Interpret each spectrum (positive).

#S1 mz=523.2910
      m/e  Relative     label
 147.1165      13.1 C11H15+
 199.1706      10.7
 203.1773      40.1
 345.2021      18.5 C19H30NaO4+
 383.2417       9.6
 403.2131      11.1 C23H31O6+
 403.2443      15.1 C22H36NaO5+
 405.2252      29.0
 415.1879      10.2
 463.2634      25.6 C24H40NaO7+ (loss of C2H4O2)
 465.2453      31.0
 476.7351      10.7
 521.2772      24.7
 523.2864     100.0 precursor
-> Best ion formula, uncertain: C26H44NaO9+. This scan alone may not settle the call. Eluted at 5.9 min.

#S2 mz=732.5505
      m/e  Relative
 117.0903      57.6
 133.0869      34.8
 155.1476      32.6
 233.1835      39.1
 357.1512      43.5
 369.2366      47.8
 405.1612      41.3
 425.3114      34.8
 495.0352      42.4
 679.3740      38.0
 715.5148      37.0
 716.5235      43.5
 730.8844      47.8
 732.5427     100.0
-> Best ion formula, uncertain: C36H78NO13+. This scan alone may not settle the call. Some main peaks are unassigned, so the spectrum may be mixed. Eluted at 5.6 min.

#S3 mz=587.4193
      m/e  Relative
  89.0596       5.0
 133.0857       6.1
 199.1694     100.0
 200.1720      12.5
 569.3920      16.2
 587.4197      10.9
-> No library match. Ranked ion formulas (unconfirmed): C33H55N4O5+ (64% of fragment height). Eluted at 5.7 min.

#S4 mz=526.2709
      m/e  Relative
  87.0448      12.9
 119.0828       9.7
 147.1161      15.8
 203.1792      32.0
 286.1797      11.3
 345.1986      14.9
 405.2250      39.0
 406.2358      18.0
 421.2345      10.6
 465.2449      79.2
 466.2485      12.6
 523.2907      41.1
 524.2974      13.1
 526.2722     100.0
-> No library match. No confident formula. Small ions: 147.1161 C11H15+, 87.0448 C4H7O2+. Eluted at 5.9 min.

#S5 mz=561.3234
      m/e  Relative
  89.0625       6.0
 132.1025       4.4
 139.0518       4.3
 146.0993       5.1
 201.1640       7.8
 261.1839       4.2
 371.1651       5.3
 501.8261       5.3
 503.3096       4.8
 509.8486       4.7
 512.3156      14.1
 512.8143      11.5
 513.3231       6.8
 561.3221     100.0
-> The ion is C26H50NaO11+. This scan alone may not settle the call. Eluted at 5.8 min.

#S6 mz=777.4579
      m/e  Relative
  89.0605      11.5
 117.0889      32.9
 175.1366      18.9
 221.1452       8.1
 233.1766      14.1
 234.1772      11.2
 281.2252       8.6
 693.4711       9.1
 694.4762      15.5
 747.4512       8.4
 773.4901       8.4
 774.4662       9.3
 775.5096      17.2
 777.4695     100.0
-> Best ion formula, uncertain: C37H70NaO15+. This ion alone may not settle the call. Eluted at 5.9 min.

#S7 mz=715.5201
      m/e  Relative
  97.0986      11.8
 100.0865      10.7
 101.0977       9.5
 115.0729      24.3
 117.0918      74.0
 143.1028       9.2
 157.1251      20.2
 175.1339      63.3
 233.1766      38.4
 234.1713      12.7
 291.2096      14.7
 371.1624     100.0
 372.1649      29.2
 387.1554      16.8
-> Best ion formula, uncertain: C36H75O13+. This scan alone may not settle the call. Eluted at 5.6 min.

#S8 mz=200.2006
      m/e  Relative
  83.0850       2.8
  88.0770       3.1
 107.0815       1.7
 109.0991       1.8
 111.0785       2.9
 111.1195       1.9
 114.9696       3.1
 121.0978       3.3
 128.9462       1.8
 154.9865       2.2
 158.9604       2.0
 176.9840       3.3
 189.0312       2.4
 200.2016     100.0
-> Best ion formula, uncertain: C12H26NO+. Eluted at 5.7 min.

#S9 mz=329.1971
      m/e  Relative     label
  77.0051       5.2
 107.0844      17.1  C8H11+
 108.0878       5.9
 121.1002      14.5  C9H13+
 140.0002       7.3
 149.1329     100.0 C11H17+
 151.1475       7.6 C11H19+
 161.1005       7.8
 167.1283       6.6
 190.1640       8.3
 229.0802       6.6
 257.2058       6.4
 266.1914       9.2
 313.1829       5.5
-> C17H29O6+; most likely C17H28O6 as [M+H]+. No structure assigned. This scan alone may not settle the call. Eluted at 5.3 min.

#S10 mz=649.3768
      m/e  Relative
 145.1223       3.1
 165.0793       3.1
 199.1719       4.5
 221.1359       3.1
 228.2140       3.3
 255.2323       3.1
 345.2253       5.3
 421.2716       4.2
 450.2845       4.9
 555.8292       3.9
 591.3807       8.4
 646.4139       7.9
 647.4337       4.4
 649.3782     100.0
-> Best ion formula, uncertain: C32H57O13+. This scan alone may not settle the call. Eluted at 5.8 min.

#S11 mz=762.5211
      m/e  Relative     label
  89.0600       9.6 C4H9O2+
 133.0856       7.4 C6H13O3+
 199.1695     100.0 C12H23O2+
 200.1734      12.2
 745.4821       5.8
 762.5219      56.2 precursor
-> Likely CCCCCCCCCC(=O)OCCOCCOCCOCCOCCOCCOCCOCCOCCOCCOCCOCCOCCO (C36H72O15, [M+NH4]+). Likely class: Fatty Acyls. Eluted at 5.7 min.
Ranked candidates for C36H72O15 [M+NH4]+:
- CCCCCCCCCC(=O)OCCOCCOCCOCCOCCOCCOCCOCCOCCOCCOCCOCCOCCO, p=0.72
- none of these, p=0.28

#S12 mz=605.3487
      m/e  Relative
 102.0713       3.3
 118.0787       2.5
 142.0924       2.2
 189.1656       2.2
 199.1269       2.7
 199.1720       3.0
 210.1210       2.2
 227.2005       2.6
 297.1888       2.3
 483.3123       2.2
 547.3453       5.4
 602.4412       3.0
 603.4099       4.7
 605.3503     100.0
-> Best ion formula, uncertain: C28H54NaO12+. This scan alone may not settle the call. Eluted at 5.7 min.

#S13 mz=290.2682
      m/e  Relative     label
 118.0851       4.1 C5H12NO2+
 122.0647       3.3
 122.0824       4.1
 135.0612       3.3
 161.9252       4.8
 173.0775       3.3
 220.8790       4.1
 228.2056       5.7
 233.1240       3.4
 242.2468      47.8 C15H32NO+ (loss of CH4O2)
 248.1481       4.9
 272.1949       3.8
 272.2269       3.6
 290.2690     100.0 precursor
-> The ion is C16H36NO3+. This scan alone may not settle the call. Eluted at 5.3 min.
Ranked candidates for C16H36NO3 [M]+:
- dodecyl-hydroxy-bis(2-hydroxyethyl)azanium, CCCCCCCCCCCC[N+](O)(CCO)CCO, p=0.30
- none of these, p=0.70

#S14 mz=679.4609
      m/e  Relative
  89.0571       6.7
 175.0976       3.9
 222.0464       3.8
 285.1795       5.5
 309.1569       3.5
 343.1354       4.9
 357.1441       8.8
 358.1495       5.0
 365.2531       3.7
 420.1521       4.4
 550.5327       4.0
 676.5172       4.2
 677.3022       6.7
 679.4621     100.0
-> Best ion formula, uncertain: C33H68NaO12+. This ion alone may not settle the call. Eluted at 5.3 min.

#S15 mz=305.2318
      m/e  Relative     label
 151.0943       8.6
 199.1699     100.0 C12H23O2+
 200.1651      13.9
 239.9995       4.6
 265.1667       6.5
-> [M+H]+ of C16H32O5; best candidate, uncertain: 2-[2-(2-hydroxyethoxy)ethoxy]ethyl decanoate, CCCCCCCCCC(=O)OCCOCCOCCO. This scan alone may not settle the call. Eluted at 5.7 min.
Ranked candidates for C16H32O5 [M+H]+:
- 2-[2-(2-hydroxyethoxy)ethoxy]ethyl decanoate, CCCCCCCCCC(=O)OCCOCCOCCO, p=0.60
- none of these, p=0.40

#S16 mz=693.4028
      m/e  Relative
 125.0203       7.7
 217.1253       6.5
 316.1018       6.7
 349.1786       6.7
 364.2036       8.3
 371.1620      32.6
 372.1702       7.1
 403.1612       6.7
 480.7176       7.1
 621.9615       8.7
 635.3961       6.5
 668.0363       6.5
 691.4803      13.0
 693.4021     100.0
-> Best ion formula, uncertain: C32H62NaO14+. This ion alone may not settle the call. Eluted at 5.8 min.

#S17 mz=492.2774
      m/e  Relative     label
 119.0849      18.7  C9H11+
 133.1025      19.6
 149.1312      12.1 C11H17+
 175.1485     100.0 C13H19+
 176.1497      21.5
 189.0331      12.3
 415.2327      59.3 C24H33NO5+•
 416.2381      18.9
 420.1822      21.5 C22H30NO5S+ (loss of C5H12)
 426.1334      15.6
 438.1958      12.1
 444.1462      17.3
 446.1924      16.6
 489.2073      12.3
-> Best ion formula, uncertain: C27H42NO5S+. Eluted at 5.5 min.

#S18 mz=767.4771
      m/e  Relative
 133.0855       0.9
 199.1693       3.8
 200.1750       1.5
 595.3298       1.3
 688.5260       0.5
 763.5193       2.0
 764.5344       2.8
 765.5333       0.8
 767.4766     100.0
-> [M+Na]+ of C36H72O15; best candidate, uncertain: CCCCCCCCCC(=O)OCCOCCOCCOCCOCCOCCOCCOCCOCCOCCOCCOCCOCCO. Eluted at 5.7 min.

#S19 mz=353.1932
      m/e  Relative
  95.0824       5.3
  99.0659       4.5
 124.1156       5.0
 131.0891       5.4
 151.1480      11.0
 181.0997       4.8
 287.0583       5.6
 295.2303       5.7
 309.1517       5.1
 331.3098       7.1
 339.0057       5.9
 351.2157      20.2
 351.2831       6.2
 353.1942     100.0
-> Best ion formula, uncertain: C17H30NaO6+. This scan alone may not settle the call. Eluted at 5.8 min.

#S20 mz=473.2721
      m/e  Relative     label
 199.1717       5.6
 251.1382       1.8
 265.1764       1.4 C14H26NaO3+
 301.1267       2.5 C12H22NaO7+
 319.1346      17.6 C12H24NaO8+
 320.1632       1.5
 348.6611       1.8
 405.1376       1.6
 415.2737       7.3
 424.2654       3.2
 424.7698       1.3
 451.1471       3.2
 457.0207       1.5
 473.2714     100.0 precursor
-> Best ion formula, uncertain: C22H42NaO9+. This scan alone may not settle the call. Eluted at 5.7 min.

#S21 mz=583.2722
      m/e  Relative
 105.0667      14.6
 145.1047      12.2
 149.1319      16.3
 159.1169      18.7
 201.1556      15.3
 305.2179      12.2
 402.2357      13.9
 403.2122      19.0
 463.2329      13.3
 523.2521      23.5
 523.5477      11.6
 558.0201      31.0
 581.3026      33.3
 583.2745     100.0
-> Best ion formula, uncertain: C27H44NaO12+. Eluted at 5.5 min.

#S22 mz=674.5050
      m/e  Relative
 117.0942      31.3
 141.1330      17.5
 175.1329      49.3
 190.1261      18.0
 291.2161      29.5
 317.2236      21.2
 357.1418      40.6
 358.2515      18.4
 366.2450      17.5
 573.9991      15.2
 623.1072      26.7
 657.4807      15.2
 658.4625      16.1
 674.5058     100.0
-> Best ion formula, uncertain: C33H72NO12+. This scan alone may not settle the call. Eluted at 5.4 min.

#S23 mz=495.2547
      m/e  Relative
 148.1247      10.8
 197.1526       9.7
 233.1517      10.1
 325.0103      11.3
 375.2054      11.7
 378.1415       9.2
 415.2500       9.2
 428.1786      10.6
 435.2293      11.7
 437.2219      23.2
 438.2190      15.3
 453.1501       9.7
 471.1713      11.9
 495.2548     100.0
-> Best ion formula, uncertain: C24H40NaO9+. This scan alone may not settle the call. Eluted at 5.4 min.

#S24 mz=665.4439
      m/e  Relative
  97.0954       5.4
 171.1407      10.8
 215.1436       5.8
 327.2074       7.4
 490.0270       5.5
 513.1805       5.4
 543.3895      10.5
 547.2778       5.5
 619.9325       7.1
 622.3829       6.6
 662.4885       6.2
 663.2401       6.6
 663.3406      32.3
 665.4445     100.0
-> Best ion formula, uncertain: C32H66NaO12+. This ion alone may not settle the call. Eluted at 5.9 min.

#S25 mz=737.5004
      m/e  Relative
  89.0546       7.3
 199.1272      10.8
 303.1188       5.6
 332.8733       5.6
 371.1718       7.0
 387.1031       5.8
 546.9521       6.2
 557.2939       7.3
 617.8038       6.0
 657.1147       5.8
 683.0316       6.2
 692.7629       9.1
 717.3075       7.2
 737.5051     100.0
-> Best ion formula, uncertain: C36H74NaO13+. This ion alone may not settle the call. Eluted at 5.6 min.

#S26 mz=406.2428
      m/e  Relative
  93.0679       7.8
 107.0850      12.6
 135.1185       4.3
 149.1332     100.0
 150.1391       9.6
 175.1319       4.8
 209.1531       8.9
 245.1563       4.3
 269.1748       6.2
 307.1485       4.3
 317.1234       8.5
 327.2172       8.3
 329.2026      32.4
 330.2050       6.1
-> Best ion formula, uncertain: C19H36NO8+. This scan alone may not settle the call. Eluted at 5.3 min.

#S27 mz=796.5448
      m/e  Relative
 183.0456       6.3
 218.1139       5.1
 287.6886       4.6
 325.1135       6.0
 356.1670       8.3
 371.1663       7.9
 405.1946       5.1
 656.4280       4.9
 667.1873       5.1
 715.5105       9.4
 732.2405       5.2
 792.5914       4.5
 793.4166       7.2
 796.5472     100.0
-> Best ion formula, uncertain: C42H80NNaO9P+. This ion alone may not settle the call. Eluted at 5.9 min.

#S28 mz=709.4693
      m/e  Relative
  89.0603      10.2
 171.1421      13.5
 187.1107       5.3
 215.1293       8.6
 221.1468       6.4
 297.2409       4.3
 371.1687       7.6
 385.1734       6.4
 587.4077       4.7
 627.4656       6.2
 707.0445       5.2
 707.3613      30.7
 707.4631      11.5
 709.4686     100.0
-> Best ion formula, uncertain: C34H70NaO13+. This ion alone may not settle the call. Eluted at 5.9 min.

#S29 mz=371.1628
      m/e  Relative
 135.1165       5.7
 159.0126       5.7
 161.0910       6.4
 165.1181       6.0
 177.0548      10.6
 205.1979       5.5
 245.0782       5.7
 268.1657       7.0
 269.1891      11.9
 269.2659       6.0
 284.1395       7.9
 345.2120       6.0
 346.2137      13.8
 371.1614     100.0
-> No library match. No confident formula. Small ions: 161.0910 C6H13N2O3+, 135.1165 C10H15+. Eluted at 5.6 min.

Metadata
Species: Homo sapiens
Mass spectrometer: maXis
Study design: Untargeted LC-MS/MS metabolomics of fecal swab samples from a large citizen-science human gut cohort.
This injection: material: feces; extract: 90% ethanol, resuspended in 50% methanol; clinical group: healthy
Title: AmericanGut3K dataset
Keywords: Fecal
Repository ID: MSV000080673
